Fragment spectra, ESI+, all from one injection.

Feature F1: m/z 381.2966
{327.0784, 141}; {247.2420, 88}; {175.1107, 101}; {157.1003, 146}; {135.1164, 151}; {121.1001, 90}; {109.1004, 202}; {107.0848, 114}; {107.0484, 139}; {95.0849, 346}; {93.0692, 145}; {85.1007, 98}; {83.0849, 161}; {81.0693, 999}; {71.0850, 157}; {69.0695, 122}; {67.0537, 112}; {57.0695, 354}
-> Probably MG 18:0, C21H42O4, as [M+Na]+. Another ion of the same compound would help confirm this. tR 14.1 min.
Fragment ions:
  57.0695 C4H9+
  67.0537 C5H7+
  69.0695 C5H9+
  71.0850 C5H11+
  81.0693 C6H9+
  83.0849 C6H11+
  85.1007 C6H13+
  93.0692 C7H9+
  95.0849 C7H11+
  107.0484 C7H7O+
  107.0848 C8H11+
  109.1004 C8H13+
  121.1001 C9H13+
  135.1164 C10H15+

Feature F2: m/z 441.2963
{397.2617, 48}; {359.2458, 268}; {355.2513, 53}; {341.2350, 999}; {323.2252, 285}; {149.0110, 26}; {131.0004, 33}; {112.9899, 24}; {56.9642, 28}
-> Ion formula probably C26H42NaO4+. A better scan would help confirm this. Some main peaks are unassigned, so the spectrum may be mixed. tR 14.1 min.

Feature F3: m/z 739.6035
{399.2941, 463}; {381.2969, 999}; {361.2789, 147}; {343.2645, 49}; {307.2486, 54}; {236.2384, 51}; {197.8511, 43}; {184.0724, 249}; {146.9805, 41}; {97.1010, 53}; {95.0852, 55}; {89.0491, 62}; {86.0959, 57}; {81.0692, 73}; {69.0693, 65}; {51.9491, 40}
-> Probably MG 18:0, C21H42O4, as [2M+Na]+. Another ion of the same compound would help confirm this. tR 14.1 min.
Fragment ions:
  69.0693 C5H9+
  81.0692 C6H9+
  95.0852 C7H11+
  97.1010 C7H13+
  184.0724 C9H12O4+•
  381.2969 C23H41O4+

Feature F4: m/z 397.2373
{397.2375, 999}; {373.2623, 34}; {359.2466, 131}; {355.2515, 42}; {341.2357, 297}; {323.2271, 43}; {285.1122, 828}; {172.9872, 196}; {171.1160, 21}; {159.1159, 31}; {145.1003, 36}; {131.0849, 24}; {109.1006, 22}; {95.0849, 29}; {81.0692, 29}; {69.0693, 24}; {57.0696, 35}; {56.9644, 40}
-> Likely formula C20H38O4S ([M+Na]+, ion C20H38NaO4S+). tR 14.1 min.
Fragment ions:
  57.0696 C4H9+
  145.1003 C11H13+
  172.9872 C4H6NaO4S+
  285.1122 C12H22NaO4S+ loss of C8H16
  397.2375 precursor

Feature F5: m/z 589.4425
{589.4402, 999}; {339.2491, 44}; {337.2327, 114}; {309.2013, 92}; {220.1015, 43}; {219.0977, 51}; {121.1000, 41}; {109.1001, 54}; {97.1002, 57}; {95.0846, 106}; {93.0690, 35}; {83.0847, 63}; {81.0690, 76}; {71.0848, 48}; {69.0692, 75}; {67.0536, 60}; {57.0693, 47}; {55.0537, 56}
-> Small ions: 121.1000 C9H13+, 109.1001 C8H13+, 97.1002 C7H13+, 95.0846 C7H11+, 93.0690 C7H9+, 83.0847 C6H11+, 81.0690 C6H9+, 71.0848 C5H11+, 69.0692 C5H9+, 67.0536 C5H7+, 57.0693 C4H9+, 55.0537 C4H7+. Formula candidates: C34H62NaO6+ (score 0.40, explains 92%). tR 14.1 min.

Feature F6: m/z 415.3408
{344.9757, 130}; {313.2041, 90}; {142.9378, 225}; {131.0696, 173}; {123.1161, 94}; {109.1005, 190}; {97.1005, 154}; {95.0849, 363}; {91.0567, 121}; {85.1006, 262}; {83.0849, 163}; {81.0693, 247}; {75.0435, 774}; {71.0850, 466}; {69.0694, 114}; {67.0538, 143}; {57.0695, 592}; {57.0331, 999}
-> Likely formula C24H46O5 ([M+H]+, ion C24H47O5+). Class: Glycerolipids. tR 14.1 min.
Fragment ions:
  57.0331 C3H5O+
  57.0695 C4H9+
  67.0538 C5H7+
  69.0694 C5H9+
  71.0850 C5H11+
  75.0435 C3H7O2+
  81.0693 C6H9+
  83.0849 C6H11+
  85.1006 C6H13+
  95.0849 C7H11+
  97.1005 C7H13+
  109.1005 C8H13+
  123.1161 C9H15+
  131.0696 C6H11O3+
Structure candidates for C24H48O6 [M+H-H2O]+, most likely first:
  3-(2,3-Dihydroxypropoxy)-2-hydroxypropyl stearate, CCCCCCCCCCCCCCCCCC(=O)OCC(O)COCC(O)CO: 0.11
  [2-(2,3-dihydroxypropoxy)-3-hydroxypropyl] octadecanoate, CCCCCCCCCCCCCCCCCC(=O)OCC(CO)OCC(O)CO: 0.03
  not listed: 0.86

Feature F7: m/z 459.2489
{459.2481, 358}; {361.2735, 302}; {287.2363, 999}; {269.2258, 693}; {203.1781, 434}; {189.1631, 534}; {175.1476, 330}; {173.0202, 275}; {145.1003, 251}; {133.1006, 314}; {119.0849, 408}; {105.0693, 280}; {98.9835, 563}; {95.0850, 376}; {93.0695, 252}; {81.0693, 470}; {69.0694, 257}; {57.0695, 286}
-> Ion formula C23H40O7P+; adduct and structure open. Class: Glycerophospholipids. tR 14.1 min.
Fragment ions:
  57.0695 C4H9+
  69.0694 C5H9+
  81.0693 C6H9+
  93.0695 C7H9+
  95.0850 C7H11+
  98.9835 H4O4P+
  105.0693 C8H9+
  119.0849 C9H11+
  133.1006 C10H13+
  145.1003 C11H13+
  173.0202 C3H10O6P+
  175.1476 C13H19+
  189.1631 C14H21+
  203.1781 C15H23+
  459.2481 precursor

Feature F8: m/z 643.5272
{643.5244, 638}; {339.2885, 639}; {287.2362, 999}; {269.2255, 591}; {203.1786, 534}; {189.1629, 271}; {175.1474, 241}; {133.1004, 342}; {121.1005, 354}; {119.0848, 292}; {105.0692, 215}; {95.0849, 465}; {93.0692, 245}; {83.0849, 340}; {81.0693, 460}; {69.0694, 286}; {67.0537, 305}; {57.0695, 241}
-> Ion formula C41H71O5+; adduct and structure open. Class: Glycerolipids. tR 14.1 min.
Fragment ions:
  57.0695 C4H9+
  67.0537 C5H7+
  69.0694 C5H9+
  81.0693 C6H9+
  83.0849 C6H11+
  93.0692 C7H9+
  95.0849 C7H11+
  105.0692 C8H9+
  119.0848 C9H11+
  121.1005 C9H13+
  133.1004 C10H13+
  175.1474 C13H19+
  189.1629 C14H21+
  203.1786 C15H23+
  269.2255 C20H29+
  643.5244 precursor

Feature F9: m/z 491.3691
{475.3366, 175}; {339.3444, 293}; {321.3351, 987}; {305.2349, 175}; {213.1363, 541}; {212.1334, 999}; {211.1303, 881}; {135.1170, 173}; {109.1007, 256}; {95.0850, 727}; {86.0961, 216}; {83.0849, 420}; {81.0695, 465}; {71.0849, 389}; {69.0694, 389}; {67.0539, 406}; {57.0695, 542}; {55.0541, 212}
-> Small ions: 109.1007 C8H13+, 95.0850 C7H11+, 86.0961 C5H12N+, 83.0849 C6H11+, 81.0695 C6H9+, 71.0849 C5H11+, 69.0694 C5H9+, 67.0539 C5H7+, 57.0695 C4H9+, 55.0541 C4H7+. tR 14.1 min.

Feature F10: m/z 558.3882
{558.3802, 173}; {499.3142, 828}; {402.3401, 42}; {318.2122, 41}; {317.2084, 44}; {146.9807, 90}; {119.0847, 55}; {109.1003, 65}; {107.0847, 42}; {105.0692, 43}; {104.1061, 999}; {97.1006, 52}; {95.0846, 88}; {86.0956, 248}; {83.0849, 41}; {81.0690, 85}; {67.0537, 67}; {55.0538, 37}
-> Likely formula C28H58NO6P ([M+Na]+, ion C28H58NNaO6P+). Class: Glycerophospholipids. tR 14.2 min.
Fragment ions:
  67.0537 C5H7+
  81.0690 C6H9+
  83.0849 C6H11+
  86.0956 C5H12N+
  95.0846 C7H11+
  97.1006 C7H13+
  104.1061 C5H14NO+
  105.0692 C8H9+
  107.0847 C8H11+
  109.1003 C8H13+
  119.0847 C9H11+
  146.9807 C2H5NaO4P+
  499.3142 C25H49NaO6P+ loss of C3H9N
  558.3802 precursor

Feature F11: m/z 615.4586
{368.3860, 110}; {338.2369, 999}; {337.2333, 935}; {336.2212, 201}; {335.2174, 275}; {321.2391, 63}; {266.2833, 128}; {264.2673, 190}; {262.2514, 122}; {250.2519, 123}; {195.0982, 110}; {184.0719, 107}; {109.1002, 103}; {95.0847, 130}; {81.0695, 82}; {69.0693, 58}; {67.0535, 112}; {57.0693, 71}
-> Ion formula probably C36H64NaO6+. A better scan would help confirm this. tR 14.2 min.

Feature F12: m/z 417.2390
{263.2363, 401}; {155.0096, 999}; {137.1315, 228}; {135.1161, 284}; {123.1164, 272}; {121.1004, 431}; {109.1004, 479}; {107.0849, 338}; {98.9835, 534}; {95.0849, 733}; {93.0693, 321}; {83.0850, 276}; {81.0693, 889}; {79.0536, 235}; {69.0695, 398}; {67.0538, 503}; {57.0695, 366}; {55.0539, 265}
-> Ion formula probably C21H38O6P+. tR 14.1 min.
Fragment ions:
  55.0539 C4H7+
  57.0695 C4H9+
  67.0538 C5H7+
  69.0695 C5H9+
  79.0536 C6H7+
  81.0693 C6H9+
  83.0850 C6H11+
  93.0693 C7H9+
  95.0849 C7H11+
  98.9835 H4O4P+
  107.0849 C8H11+
  109.1004 C8H13+
  121.1004 C9H13+
  123.1164 C9H15+
  135.1161 C10H15+
  137.1315 C10H17+
  155.0096 C3H8O5P+
  263.2363 C18H31O+ loss of C3H7O5P
Structure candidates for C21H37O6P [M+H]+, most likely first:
  CPA(18:2(9Z,12Z)/0:0), CCCCCC=CCC=CCCCCCCCC(=O)OCC1COP(=O)(O)O1: 0.31
  not listed: 0.69

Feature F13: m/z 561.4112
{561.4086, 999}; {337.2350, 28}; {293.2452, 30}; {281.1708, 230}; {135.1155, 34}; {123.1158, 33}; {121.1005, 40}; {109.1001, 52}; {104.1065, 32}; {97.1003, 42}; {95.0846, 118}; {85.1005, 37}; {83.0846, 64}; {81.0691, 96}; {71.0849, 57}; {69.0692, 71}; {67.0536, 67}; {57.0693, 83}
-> Small ions: 135.1155 C10H15+, 123.1158 C9H15+, 121.1005 C9H13+, 109.1001 C8H13+, 104.1065 C5H14NO+, 97.1003 C7H13+, 95.0846 C7H11+, 85.1005 C6H13+, 83.0846 C6H11+, 81.0691 C6H9+, 71.0849 C5H11+, 69.0692 C5H9+, 67.0536 C5H7+, 57.0693 C4H9+. tR 14.1 min.

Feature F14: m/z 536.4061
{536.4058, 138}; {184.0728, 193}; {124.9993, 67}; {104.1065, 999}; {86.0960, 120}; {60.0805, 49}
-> Probably LPC O-20:1, C28H58NO6P, as [M+H]+. tR 14.2 min.
Fragment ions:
  60.0805 C3H10N+
  86.0960 C5H12N+
  104.1065 C5H14NO+
  124.9993 C2H6O4P+
  184.0728 C5H15NO4P+
  536.4058 precursor

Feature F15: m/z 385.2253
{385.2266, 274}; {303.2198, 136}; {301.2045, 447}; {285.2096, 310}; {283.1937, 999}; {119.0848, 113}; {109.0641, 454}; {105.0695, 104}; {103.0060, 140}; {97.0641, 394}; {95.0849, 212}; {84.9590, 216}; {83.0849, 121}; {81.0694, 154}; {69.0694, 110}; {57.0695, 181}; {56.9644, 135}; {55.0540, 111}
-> Small ions: 119.0848 C9H11+, 109.0641 C7H9O+, 105.0695 C8H9+, 97.0641 C6H9O+, 95.0849 C7H11+, 83.0849 C6H11+, 81.0694 C6H9+, 69.0694 C5H9+, 57.0695 C4H9+, 55.0540 C4H7+. Formula candidates: C18H33N4O3S+ (score 0.12, explains 80%). tR 14.1 min.

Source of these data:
Sample origin: Homo sapiens
Acquired on: Orbitrap Fusion Lumos
This injection: extract: cold ethanol protein precipitation; material: plasma (NIST SRM 1950); method: C18 HSS T3, positive mode
Title: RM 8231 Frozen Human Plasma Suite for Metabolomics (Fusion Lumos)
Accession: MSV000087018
